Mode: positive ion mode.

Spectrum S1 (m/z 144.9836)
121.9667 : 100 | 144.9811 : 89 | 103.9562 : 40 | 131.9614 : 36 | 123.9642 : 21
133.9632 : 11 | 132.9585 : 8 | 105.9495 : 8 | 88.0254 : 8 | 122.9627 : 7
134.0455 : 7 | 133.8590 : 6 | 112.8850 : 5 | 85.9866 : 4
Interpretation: Likely inorganic or metal-containing ion. Confidence 0.80. Retention time: 7.8 min.

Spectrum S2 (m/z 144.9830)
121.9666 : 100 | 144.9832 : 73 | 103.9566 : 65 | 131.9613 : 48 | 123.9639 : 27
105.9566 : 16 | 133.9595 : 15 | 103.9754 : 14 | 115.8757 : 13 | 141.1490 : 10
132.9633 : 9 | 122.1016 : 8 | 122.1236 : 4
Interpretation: Likely inorganic or metal-containing ion. Confidence 0.80. Retention time: 7.8 min.

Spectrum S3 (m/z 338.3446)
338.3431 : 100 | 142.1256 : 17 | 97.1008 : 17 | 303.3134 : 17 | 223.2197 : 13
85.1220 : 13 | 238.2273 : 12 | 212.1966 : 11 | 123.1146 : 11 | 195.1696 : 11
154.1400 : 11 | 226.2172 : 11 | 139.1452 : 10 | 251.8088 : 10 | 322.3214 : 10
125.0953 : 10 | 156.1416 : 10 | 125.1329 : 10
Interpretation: Best ion formula, uncertain: C22H44NO+. Retention time: 7.9 min.

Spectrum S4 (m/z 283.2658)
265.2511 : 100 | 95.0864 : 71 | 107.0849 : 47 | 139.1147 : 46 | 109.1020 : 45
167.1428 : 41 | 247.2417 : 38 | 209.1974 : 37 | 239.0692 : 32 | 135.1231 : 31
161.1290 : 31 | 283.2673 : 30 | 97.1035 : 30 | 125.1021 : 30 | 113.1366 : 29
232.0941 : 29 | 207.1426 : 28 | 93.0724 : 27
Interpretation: Ion formula C18H35O2+; adduct and structure open. Much of the strong signal is not assigned to this ion. Retention time: 7.9 min.

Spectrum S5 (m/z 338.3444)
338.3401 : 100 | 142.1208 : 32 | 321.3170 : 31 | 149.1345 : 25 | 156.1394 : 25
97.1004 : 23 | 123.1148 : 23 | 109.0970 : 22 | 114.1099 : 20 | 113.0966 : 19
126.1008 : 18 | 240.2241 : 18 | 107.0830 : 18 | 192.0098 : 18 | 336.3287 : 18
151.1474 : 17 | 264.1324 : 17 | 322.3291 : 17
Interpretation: Best ion formula, uncertain: C22H44NO+. A better scan would help confirm this. Much of the strong signal is not assigned to this ion. Retention time: 7.9 min.

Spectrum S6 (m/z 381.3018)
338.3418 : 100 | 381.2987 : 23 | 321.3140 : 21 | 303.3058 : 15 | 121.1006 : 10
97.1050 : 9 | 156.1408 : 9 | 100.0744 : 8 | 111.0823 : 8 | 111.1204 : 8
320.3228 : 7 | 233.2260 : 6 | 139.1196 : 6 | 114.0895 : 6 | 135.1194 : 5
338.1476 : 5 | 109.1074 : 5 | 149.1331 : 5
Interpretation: Best ion formula, uncertain: C21H42NaO4+. This ion alone may not settle the call. Much of the strong signal is not assigned to this ion. Retention time: 7.9 min.

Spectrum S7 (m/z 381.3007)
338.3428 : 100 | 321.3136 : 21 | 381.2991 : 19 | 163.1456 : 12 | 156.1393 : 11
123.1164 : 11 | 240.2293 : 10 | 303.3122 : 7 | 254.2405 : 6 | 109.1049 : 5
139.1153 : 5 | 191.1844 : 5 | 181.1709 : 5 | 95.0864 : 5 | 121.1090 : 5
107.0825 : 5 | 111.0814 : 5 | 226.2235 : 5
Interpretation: Ion formula C21H42NaO4+; adduct and structure open. This ion alone may not settle the call. Much of the strong signal is not assigned to this ion. Retention time: 7.9 min.

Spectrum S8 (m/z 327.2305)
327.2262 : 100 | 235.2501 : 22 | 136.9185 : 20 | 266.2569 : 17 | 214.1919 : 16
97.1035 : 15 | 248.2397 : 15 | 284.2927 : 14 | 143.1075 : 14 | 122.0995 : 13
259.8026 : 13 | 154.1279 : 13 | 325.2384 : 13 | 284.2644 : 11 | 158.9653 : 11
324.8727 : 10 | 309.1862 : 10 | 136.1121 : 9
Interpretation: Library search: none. No formula scored well. Low-mass fragments fit 143.1075 C8H15O2+, 136.1121 C9H14N+. Retention time: 7.9 min.

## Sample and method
Species: Homo sapiens
Mass spectrometer: maXis
Run details: extract: ethanol-water (1:1); method: C18 reverse phase, ESI positive, maXis; material: mobile phone surface swab
Data set: Trace detection of skin molecules on objects Volunteers 1-11 MS/MS Data
Keywords: proteomics
